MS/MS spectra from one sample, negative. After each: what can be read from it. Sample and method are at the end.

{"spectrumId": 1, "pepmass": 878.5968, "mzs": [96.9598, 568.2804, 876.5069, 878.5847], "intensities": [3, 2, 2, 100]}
Tentative composition C49H85NO10P-. The spectrum may be mixed. Retention time: 642 s.

{"spectrumId": 2, "pepmass": 726.5940, "mzs": [89.0239, 101.0241, 102.0282, 113.0238, 119.0345, 131.0346, 143.0344, 149.0462, 161.0449, 179.0563, 263.2379, 281.2484, 282.2526, 283.2635, 284.2681, 308.2958, 460.3272, 534.5267, 564.5386, 565.5419, 566.5429, 726.5911], "intensities": [7, 8, 1, 8, 6, 2, 5, 1, 3, 3, 1, 4, 3, 4, 1, 1, 1, 1, 21, 9, 2, 100], "annotation": ["C3H5O3-", "C4H5O3-", "", "C5H5O3-", "C4H7O4-", "C5H7O4-", "C6H7O4-", "C5H9O5-", "C6H9O5-", "C6H11O6-", "", "C18H33O2-", "", "C18H35O2-", "", "C20H38NO-", "C24H46NO7-", "C35H68NO2-", "C36H70NO3-", "", "", "precursor"]}
C42H80NO8-; most likely C42H81NO8 as [M-H]-. No structure assigned. Likely class: Sphingolipids. Confidence 0.93. Retention time: 642 s.

{"spectrumId": 3, "pepmass": 726.5937, "mzs": [71.0132, 89.0240, 101.0239, 113.0240, 119.0346, 131.0345, 143.0343, 152.9960, 161.0451, 179.0553, 279.2335, 281.2487, 282.2531, 283.2640, 284.2666, 309.2802, 445.2721, 564.5380, 564.6612, 565.5408, 566.5429, 726.5910], "intensities": [1, 7, 8, 9, 6, 2, 4, 1, 3, 3, 2, 7, 3, 4, 1, 2, 2, 23, 1, 11, 3, 100], "annotation": ["C3H3O2-", "C3H5O3-", "C4H5O3-", "C5H5O3-", "C4H7O4-", "C5H7O4-", "C6H7O4-", "", "C6H9O5-", "C6H11O6-", "C18H31O2-", "C18H33O2-", "", "C18H35O2-", "", "C20H37O2-", "", "C36H70NO3-", "", "", "", "precursor"]}
C42H80NO8-; most likely C42H81NO8 as [M-H]-. No structure assigned. Confidence 0.93. Retention time: 644 s.

{"spectrumId": 4, "pepmass": 726.5937, "mzs": [89.0238, 101.0241, 113.0242, 119.0345, 131.0344, 143.0342, 152.9955, 161.0458, 179.0558, 280.2358, 281.2487, 282.2524, 283.2636, 308.2966, 309.2795, 417.2425, 435.2519, 445.2733, 564.5381, 565.5408, 566.5434, 726.5909], "intensities": [7, 10, 10, 6, 2, 4, 2, 3, 3, 1, 9, 3, 5, 2, 4, 2, 1, 2, 21, 8, 3, 100], "annotation": ["C3H5O3-", "C4H5O3-", "C5H5O3-", "C4H7O4-", "C5H7O4-", "C6H7O4-", "", "C6H9O5-", "C6H11O6-", "", "C18H33O2-", "", "C18H35O2-", "C20H38NO-", "C20H37O2-", "", "", "", "C36H70NO3-", "", "", "precursor"]}
C42H80NO8-; most likely C42H81NO8 as [M-H]-. No structure assigned. Likely class: Sphingolipids. Confidence 0.92. Retention time: 645 s.

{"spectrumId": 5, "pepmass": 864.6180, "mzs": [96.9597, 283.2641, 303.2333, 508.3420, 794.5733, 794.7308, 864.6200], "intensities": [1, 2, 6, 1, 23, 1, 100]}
Tentative composition C46H88NO11S-. The selected precursor is its M+2 isotope peak. The spectrum may be mixed. Retention time: 647 s.

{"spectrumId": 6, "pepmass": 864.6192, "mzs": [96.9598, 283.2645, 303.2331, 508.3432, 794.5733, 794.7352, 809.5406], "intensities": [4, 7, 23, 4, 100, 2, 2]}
Tentative composition C46H88NO11S-. The selected precursor is its M+2 isotope peak. The spectrum may be mixed. Retention time: 649 s.

{"spectrumId": 7, "pepmass": 790.5403, "mzs": [140.0114, 191.1803, 196.0376, 229.1962, 283.2442, 283.2653, 283.2919, 283.3121, 284.2470, 284.2684, 327.2337, 327.2644, 327.3076, 328.2367, 329.2399, 331.2647, 462.3005, 480.3107, 481.3141, 717.5938, 718.5968, 790.5432], "intensities": [3, 5, 4, 10, 67, 63, 4, 4, 23, 20, 78, 4, 3, 38, 5, 4, 5, 42, 12, 13, 6, 100], "annotation": ["C2H7NO4P-", "C14H23-", "C5H11NO5P-", "C17H25-", "C21H31-", "C18H35O2-", "", "", "", "", "", "", "C24H39-", "", "", "C22H35O2-", "C23H45NO6P-", "", "", "", "", "precursor"]}
C45H77NO8P-; most likely C45H78NO8P as [M-H]-. No structure assigned. A better scan would help confirm this. Confidence 0.91. The spectrum may be mixed. Retention time: 650 s.

{"spectrumId": 8, "pepmass": 790.5846, "mzs": [140.0115, 191.1802, 196.0380, 229.1962, 283.2443, 283.2652, 283.2918, 283.3124, 284.2470, 284.2683, 303.2336, 327.2337, 327.2649, 327.3076, 328.2369, 329.2401, 462.2998, 480.3109, 481.3141, 717.5937, 718.5969, 790.5878], "intensities": [5, 7, 4, 12, 84, 80, 5, 4, 28, 26, 4, 100, 5, 4, 47, 6, 6, 51, 16, 15, 6, 10], "annotation": ["C2H7NO4P-", "C14H23-", "C5H11NO5P-", "C17H25-", "C21H31-", "C18H35O2-", "", "", "", "", "C20H31O2-", "", "", "C24H39-", "", "", "C23H45NO6P-", "C23H47NO7P-", "", "", "", ""]}
Tentative composition C46H81NO7P-. Likely class: Glycerophospholipids. Confidence 0.66. The spectrum may be mixed. Retention time: 650 s.

{"spectrumId": 9, "pepmass": 790.5366, "mzs": [140.0116, 191.1806, 196.0380, 229.1963, 283.2444, 283.2653, 283.2918, 283.3125, 284.2472, 284.2686, 327.2339, 327.2642, 327.2832, 327.3078, 328.2367, 329.2397, 462.3002, 480.3109, 481.3143, 717.5937, 718.5972, 790.5433], "intensities": [3, 6, 4, 9, 68, 63, 4, 4, 23, 22, 78, 5, 3, 4, 38, 5, 5, 40, 13, 7, 4, 100], "annotation": ["C2H7NO4P-", "C14H23-", "C5H11NO5P-", "C17H25-", "C21H31-", "C18H35O2-", "", "", "", "", "", "", "", "C24H39-", "", "", "C23H45NO6P-", "", "", "", "", "precursor"]}
C45H77NO8P-; most likely C45H78NO8P as [M-H]-. No structure assigned. A better scan would help confirm this. Confidence 0.80. The spectrum may be mixed. Retention time: 652 s.

{"spectrumId": 10, "pepmass": 890.6477, "mzs": [96.9597, 818.5742, 820.5909], "intensities": [100, 40, 59], "annotation": ["HO4S-", "", ""]}
Likely the lipid SHexCer 42:1;O2 (C48H93NO11S, [M-H]-). A better scan would help confirm this. Confidence 0.73. The spectrum may be mixed. Retention time: 654 s.

{"spectrumId": 11, "pepmass": 790.5841, "mzs": [140.0116, 191.1805, 196.0380, 229.1964, 283.2445, 283.2653, 283.2919, 283.3126, 283.3332, 284.2472, 284.2687, 327.2339, 327.2641, 327.2833, 327.3078, 328.2369, 329.2400, 462.3006, 480.3109, 481.3144, 717.5933, 790.5869], "intensities": [6, 7, 5, 13, 86, 81, 6, 5, 4, 32, 29, 100, 7, 5, 5, 51, 8, 7, 54, 18, 6, 16], "annotation": ["C2H7NO4P-", "C14H23-", "C5H11NO5P-", "C17H25-", "C21H31-", "C18H35O2-", "", "", "", "", "", "", "", "", "C24H39-", "", "", "C23H45NO6P-", "C23H47NO7P-", "", "", ""]}
Tentative composition C46H81NO7P-. Confidence 0.66. The spectrum may be mixed. Retention time: 654 s.

{"spectrumId": 12, "pepmass": 790.5366, "mzs": [140.0116, 191.1805, 196.0380, 229.1963, 283.2443, 283.2653, 283.2918, 283.3125, 283.3332, 284.2471, 284.2685, 327.2338, 327.2642, 327.2832, 327.3077, 328.2369, 329.2396, 462.3002, 480.3108, 481.3139, 717.5943, 790.5432], "intensities": [3, 6, 4, 9, 62, 59, 4, 4, 3, 22, 21, 72, 4, 3, 3, 35, 5, 5, 39, 12, 3, 100], "annotation": ["C2H7NO4P-", "C14H23-", "C5H11NO5P-", "C17H25-", "C21H31-", "C18H35O2-", "", "", "", "", "", "", "", "", "C24H39-", "", "", "C23H45NO6P-", "", "", "", "precursor"]}
C45H77NO8P-; most likely C45H78NO8P as [M-H]-. No structure assigned. A better scan would help confirm this. Confidence 0.89. The spectrum may be mixed. Retention time: 655 s.

{"spectrumId": 13, "pepmass": 890.6470, "mzs": [96.9594, 818.5736, 820.5878], "intensities": [100, 31, 70], "annotation": ["HO4S-", "", ""]}
Likely the lipid SHexCer 42:1;O2 (C48H93NO11S, [M-H]-). A better scan would help confirm this. Confidence 0.73. The spectrum may be mixed. Retention time: 655 s.

{"spectrumId": 14, "pepmass": 790.5844, "mzs": [140.0114, 191.1803, 196.0377, 229.1961, 283.2443, 283.2651, 283.2917, 283.3122, 283.3331, 284.2471, 284.2686, 285.2507, 327.2338, 327.2645, 327.2831, 327.3076, 328.2368, 329.2402, 462.3002, 480.3109, 481.3141, 790.5871], "intensities": [5, 6, 5, 12, 85, 80, 5, 5, 4, 28, 26, 4, 100, 5, 4, 4, 47, 7, 7, 50, 15, 11], "annotation": ["C2H7NO4P-", "C14H23-", "C5H11NO5P-", "C17H25-", "C21H31-", "C18H35O2-", "", "", "", "", "", "", "", "", "", "C24H39-", "", "", "C23H45NO6P-", "C23H47NO7P-", "", ""]}
Tentative composition C46H81NO7P-. Likely class: Glycerophospholipids. Confidence 0.66. The spectrum may be mixed. Retention time: 655 s.

{"spectrumId": 15, "pepmass": 790.5404, "mzs": [140.0115, 191.1804, 196.0379, 229.1963, 255.2330, 283.2441, 283.2652, 283.2920, 283.3112, 284.2472, 284.2687, 285.2507, 327.2338, 327.2654, 327.3076, 328.2367, 329.2400, 462.3003, 480.3108, 481.3140, 703.5315, 790.5433], "intensities": [3, 5, 3, 8, 3, 65, 63, 3, 3, 21, 20, 2, 79, 3, 3, 34, 5, 4, 36, 11, 3, 100], "annotation": ["", "C14H23-", "", "C17H25-", "", "C21H31-", "C18H35O2-", "", "", "", "", "", "", "", "", "", "", "C23H45NO6P-", "", "", "", "precursor"]}
C45H77NO8P-; most likely C45H78NO8P as [M-H]-. No structure assigned. A better scan would help confirm this. Confidence 0.91. The spectrum may be mixed. Retention time: 657 s.

{"spectrumId": 16, "pepmass": 890.6468, "mzs": [96.9600, 820.5899, 889.0230, 889.1458], "intensities": [100, 78, 44, 38], "annotation": ["HO4S-", "", "", ""]}
Tentatively the lipid SHexCer 42:1;O2 (C48H93NO11S, [M-H]-). Confidence 0.52. The spectrum may be mixed. Retention time: 657 s.

{"spectrumId": 17, "pepmass": 862.6143, "mzs": [96.9596, 779.5603, 862.6246], "intensities": [3, 1, 100], "annotation": ["HO4S-", "", ""]}
Tentatively the lipid SHexCer 40:1;O2 (C46H89NO11S, [M-H]-). Confidence 0.68. The spectrum may be mixed. Retention time: 658 s.

{"spectrumId": 18, "pepmass": 890.6484, "mzs": [96.9597, 820.5876], "intensities": [100, 65], "annotation": ["HO4S-", ""]}
Likely the lipid SHexCer 42:1;O2 (C48H93NO11S, [M-H]-). A better scan would help confirm this. Confidence 0.73. The spectrum may be mixed. Retention time: 658 s.

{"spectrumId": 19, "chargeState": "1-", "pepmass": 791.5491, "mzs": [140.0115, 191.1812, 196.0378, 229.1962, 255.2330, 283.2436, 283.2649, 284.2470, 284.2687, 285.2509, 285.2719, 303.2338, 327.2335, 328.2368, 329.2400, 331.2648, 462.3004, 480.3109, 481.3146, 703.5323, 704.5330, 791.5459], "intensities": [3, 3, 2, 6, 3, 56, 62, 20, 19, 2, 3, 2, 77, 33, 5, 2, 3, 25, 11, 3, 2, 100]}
Likely the lipid PE 40:6 (C45H78NO8P, [M-H]-). The selected precursor is its M+1 isotope peak. Confidence 0.78. The spectrum may be mixed. Retention time: 659 s.

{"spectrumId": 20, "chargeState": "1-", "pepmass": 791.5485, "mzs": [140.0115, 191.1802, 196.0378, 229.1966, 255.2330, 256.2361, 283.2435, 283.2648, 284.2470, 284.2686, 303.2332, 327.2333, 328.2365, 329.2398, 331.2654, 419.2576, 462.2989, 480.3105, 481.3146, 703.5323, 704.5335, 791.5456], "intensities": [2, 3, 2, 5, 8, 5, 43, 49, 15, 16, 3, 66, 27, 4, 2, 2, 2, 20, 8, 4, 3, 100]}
Likely the lipid PE 40:6 (C45H78NO8P, [M-H]-). The selected precursor is its M+1 isotope peak. Confidence 0.78. Retention time: 660 s.

{"spectrumId": 21, "pepmass": 862.6119, "mzs": [96.9596, 779.5623, 862.6030], "intensities": [1, 1, 100], "annotation": ["HO4S-", "C45H79O10- (loss of CH9NOS)", "precursor"]}
Tentatively the lipid SHexCer 40:1;O2 (C46H89NO11S, [M-H]-). Confidence 0.68. The spectrum may be mixed. Retention time: 662 s.

{"spectrumId": 22, "pepmass": 862.6146, "mzs": [96.9602, 779.5624, 862.6064], "intensities": [1, 1, 100], "annotation": ["HO4S-", "C45H79O10- (loss of CH9NOS)", "precursor"]}
Tentatively the lipid SHexCer 40:1;O2 (C46H89NO11S, [M-H]-). Confidence 0.68. The spectrum may be mixed. Retention time: 665 s.

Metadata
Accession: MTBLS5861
